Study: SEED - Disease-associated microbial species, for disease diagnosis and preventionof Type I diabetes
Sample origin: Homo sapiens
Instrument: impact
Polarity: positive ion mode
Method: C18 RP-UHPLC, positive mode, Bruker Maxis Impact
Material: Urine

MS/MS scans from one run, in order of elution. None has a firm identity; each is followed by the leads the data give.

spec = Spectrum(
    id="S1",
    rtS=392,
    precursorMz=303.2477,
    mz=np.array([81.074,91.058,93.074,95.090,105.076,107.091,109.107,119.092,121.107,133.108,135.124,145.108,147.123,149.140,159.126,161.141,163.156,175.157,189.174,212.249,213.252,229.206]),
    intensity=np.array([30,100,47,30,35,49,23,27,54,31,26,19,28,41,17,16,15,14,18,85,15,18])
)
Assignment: Fragments with one fitting formula: 163.156 C6H19N4O+, 161.141 C6H17N4O+, 149.140 C5H17N4O+.

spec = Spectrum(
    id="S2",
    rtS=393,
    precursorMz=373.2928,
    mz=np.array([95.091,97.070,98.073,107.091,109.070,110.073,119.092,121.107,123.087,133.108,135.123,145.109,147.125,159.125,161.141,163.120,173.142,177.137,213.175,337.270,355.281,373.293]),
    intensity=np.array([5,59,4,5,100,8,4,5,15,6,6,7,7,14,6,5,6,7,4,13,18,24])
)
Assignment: Mass differences fit H2O to 355.281, 2 H2O to 337.270. Fragments with one fitting formula: 161.141 C6H17N4O+, 147.125 C5H15N4O+.

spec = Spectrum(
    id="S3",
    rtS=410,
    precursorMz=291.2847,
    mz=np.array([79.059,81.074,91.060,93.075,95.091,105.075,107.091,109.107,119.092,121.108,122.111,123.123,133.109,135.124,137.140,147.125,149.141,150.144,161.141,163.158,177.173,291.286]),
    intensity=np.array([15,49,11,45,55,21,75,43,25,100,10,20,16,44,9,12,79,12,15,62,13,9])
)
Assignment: Fragments with one fitting formula: 149.141 C5H17N4O+, 147.125 C5H15N4O+.

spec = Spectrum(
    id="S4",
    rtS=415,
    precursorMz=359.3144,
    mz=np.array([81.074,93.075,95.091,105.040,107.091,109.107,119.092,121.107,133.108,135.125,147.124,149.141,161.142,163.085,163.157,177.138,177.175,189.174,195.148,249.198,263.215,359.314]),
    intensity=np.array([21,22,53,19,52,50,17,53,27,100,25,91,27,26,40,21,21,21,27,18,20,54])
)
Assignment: Fragments with one fitting formula: 163.157 C6H19N4O+, 161.142 C6H17N4O+, 149.141 C5H17N4O+, 147.124 C5H15N4O+.

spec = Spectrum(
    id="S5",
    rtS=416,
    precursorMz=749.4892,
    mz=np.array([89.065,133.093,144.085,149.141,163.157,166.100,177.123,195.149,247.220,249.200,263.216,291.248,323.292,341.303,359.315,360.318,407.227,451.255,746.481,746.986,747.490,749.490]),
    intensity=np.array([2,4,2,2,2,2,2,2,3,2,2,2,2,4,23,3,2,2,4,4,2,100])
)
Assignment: Fragments with one fitting formula: 163.157 C6H19N4O+, 149.141 C5H17N4O+.

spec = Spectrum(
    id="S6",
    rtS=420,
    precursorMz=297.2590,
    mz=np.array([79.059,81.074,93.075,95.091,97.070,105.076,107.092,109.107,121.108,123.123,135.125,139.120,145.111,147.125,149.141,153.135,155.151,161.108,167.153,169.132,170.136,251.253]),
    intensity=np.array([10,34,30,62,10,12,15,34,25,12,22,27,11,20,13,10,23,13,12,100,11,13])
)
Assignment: Mass differences fit CH2O2 to 251.253. Fragments with one fitting formula: 149.141 C5H17N4O+.

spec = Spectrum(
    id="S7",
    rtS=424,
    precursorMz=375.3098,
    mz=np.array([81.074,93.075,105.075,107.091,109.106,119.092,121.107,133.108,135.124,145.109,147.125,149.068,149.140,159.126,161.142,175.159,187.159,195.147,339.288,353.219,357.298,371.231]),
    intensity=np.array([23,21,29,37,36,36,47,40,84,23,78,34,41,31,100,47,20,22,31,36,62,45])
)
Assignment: Mass differences fit H2O to 357.298, 2 H2O to 339.288. Fragments with one fitting formula: 161.142 C6H17N4O+, 149.140 C5H17N4O+, 147.125 C5H15N4O+. Candidate ion formulas, none certain: C22H39N4O+ (score 0.09, explains 56%).

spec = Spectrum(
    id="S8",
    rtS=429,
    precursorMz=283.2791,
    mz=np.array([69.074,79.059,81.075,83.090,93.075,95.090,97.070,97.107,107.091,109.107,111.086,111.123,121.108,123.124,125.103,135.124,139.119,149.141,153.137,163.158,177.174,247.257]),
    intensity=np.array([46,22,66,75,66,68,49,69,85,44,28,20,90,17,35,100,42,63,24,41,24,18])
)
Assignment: Mass differences fit 2 H2O to 247.257.

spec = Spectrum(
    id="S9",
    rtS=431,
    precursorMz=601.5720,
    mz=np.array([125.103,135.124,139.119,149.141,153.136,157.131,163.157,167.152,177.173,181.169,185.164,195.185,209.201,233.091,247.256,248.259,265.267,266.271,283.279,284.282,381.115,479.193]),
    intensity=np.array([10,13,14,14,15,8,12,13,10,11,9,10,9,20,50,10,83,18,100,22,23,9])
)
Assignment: Fragments with one fitting formula: 163.157 C6H19N4O+, 149.141 C5H17N4O+.

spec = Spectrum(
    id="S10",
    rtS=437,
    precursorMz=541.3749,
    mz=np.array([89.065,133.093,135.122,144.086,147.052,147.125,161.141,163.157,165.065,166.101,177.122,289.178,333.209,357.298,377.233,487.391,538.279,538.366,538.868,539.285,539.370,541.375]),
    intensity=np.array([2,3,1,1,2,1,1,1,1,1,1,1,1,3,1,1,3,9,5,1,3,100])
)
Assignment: Fragments with one fitting formula: 163.157 C6H19N4O+, 161.141 C6H17N4O+, 147.125 C5H15N4O+.

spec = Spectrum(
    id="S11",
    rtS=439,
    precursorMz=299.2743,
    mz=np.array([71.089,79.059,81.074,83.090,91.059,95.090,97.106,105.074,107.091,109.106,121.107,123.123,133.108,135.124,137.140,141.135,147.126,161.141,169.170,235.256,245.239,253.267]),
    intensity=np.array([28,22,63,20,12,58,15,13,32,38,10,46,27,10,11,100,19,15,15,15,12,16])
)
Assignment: Mass differences fit CH2O2 to 253.267, CH2O2 + H2O to 235.256.

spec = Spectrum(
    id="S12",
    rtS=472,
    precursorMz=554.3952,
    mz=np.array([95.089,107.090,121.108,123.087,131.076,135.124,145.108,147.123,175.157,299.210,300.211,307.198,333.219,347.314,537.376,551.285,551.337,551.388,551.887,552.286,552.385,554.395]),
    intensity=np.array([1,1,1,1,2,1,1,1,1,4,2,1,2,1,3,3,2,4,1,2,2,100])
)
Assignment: Unknown.

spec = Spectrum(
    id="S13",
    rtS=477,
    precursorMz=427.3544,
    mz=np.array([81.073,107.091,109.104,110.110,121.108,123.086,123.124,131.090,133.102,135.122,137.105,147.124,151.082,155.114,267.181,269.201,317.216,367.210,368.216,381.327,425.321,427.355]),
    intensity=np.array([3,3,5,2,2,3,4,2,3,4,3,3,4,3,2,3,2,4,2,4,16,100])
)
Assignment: Fragments with one fitting formula: 147.124 C5H15N4O+.

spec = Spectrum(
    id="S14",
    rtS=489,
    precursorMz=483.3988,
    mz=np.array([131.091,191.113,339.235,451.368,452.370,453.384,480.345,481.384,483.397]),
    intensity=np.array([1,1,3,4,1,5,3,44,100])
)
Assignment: Candidate ion formulas, none certain: C28H55N2O2S+ (score 0.09, explains 83%).

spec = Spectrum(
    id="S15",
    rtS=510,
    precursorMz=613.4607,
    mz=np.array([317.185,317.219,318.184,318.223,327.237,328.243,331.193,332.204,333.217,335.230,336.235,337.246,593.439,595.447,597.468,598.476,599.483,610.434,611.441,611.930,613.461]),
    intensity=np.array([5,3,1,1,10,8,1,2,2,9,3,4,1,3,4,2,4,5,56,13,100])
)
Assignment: Candidate ion formulas, none certain: C37H61N2O5+ (score 0.11, explains 85%).

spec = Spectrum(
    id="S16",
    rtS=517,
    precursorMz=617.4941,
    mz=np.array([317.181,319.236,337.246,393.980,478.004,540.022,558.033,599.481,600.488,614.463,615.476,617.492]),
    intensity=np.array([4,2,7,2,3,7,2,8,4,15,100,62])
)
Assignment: Candidate ion formulas, none certain: C37H65N2O5+ (score 0.16, explains 76%).

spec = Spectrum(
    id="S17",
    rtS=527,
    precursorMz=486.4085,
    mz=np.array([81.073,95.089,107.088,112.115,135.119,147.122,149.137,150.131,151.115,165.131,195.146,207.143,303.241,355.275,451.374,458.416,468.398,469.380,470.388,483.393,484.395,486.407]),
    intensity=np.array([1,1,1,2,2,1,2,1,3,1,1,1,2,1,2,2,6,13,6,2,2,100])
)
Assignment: Mass differences fit NH3 to 469.380, H2O to 468.398, CO to 458.416, H2O + NH3 to 451.374. Candidate ion formulas, none certain: C30H52N3O2+ (score 0.69, explains 55%). If right, neutral C30H51N3O2, [M+H]+. If C30H52N3O2+: main product ions: 469.380 C30H49N2O2+, 468.398 C30H50N3O+, 458.416 C29H52N3O+, 451.374 C30H47N2O+, 355.275 C23H35N2O+, 303.241 C19H31N2O+, 135.119 C10H15+.

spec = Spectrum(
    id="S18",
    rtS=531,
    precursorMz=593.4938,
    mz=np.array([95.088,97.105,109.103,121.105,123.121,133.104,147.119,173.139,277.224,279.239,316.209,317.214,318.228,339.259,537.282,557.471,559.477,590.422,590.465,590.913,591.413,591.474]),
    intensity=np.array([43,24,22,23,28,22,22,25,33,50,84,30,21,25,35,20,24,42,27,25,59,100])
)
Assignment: Mass differences fit 2 H2O to 557.471. Fragments with one fitting formula: 109.103 C8H13+.

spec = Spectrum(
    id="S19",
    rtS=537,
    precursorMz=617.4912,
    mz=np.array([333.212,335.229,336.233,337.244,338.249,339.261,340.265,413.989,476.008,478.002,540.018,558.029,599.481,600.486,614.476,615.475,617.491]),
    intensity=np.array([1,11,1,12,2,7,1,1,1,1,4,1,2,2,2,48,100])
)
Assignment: Candidate ion formulas, none certain: C37H65N2O5+ (score 0.45, explains 70%).

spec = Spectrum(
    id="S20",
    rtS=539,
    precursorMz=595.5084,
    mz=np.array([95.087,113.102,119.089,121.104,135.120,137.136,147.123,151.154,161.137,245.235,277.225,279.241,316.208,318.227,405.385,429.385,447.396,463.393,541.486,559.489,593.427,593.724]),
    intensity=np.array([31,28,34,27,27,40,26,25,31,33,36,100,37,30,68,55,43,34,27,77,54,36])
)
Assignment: Mass differences fit 2 H2O to 559.489. Fragments with one fitting formula: 95.087 C7H11+.

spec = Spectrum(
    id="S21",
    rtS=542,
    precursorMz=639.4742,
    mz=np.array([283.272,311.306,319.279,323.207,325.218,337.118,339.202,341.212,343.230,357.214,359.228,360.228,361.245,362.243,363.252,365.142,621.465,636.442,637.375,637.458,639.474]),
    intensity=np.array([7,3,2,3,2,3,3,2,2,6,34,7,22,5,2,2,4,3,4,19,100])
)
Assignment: Mass differences fit H2O to 621.465. Candidate ion formulas, none certain: C32H68N2O8P+ (score 0.13, explains 93%).

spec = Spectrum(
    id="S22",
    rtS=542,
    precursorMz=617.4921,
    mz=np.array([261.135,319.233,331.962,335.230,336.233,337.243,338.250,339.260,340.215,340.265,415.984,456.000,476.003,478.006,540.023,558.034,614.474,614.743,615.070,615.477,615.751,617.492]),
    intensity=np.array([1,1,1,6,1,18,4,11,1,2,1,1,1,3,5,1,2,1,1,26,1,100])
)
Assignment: Candidate ion formulas, none certain: C37H65N2O5+ (score 0.27, explains 61%).
